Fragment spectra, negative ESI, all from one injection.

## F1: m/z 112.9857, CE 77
strong (>30%): 68.9958 [CF3- (loss of CO2)] 85.0296
medium (5-30%): 41.0033 41.9986 44.9982 57.0346 84.9932 112.9855 [C2F3O2- (precursor)] 112.9875
weak (<5%): 55.0190
Annotation: [M-H]- of C2HF3O2, probably Trifluoroacetic acid, O=C(O)C(F)(F)F. Confidence 0.79. The spectrum may be mixed. It comes off at 130 s.
Ranked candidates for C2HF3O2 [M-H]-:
Trifluoroacetic acid, O=C(O)C(F)(F)F: 0.79
other: 0.21

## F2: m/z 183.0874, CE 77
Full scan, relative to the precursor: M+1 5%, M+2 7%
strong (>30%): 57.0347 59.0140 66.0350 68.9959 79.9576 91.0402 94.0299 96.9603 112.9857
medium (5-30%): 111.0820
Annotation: Ion formula C6H15O6-; adduct and structure open. Another ion of the same compound would help confirm this. Some main peaks are unassigned, so the spectrum may be mixed. It comes off at 130 s.

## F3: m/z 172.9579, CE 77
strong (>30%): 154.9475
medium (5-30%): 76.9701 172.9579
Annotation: Reads as inorganic or metal-containing ion. Confidence 0.80. It comes off at 130 s.

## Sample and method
Sample origin: Mus musculus
Acquired on: Thermo orbitrap exploris 240
Sample metadata: time: 24 h; genotype: MBC knockout; material: differentiated brown adipocytes; treatment: 13C-labelled BCAA (Leu, Ile, Val) tracer; Cell; chromatography: HILIC; ACQUITY UPLC BEH Amide (100 × 2.1mm, 1.7um)
Study: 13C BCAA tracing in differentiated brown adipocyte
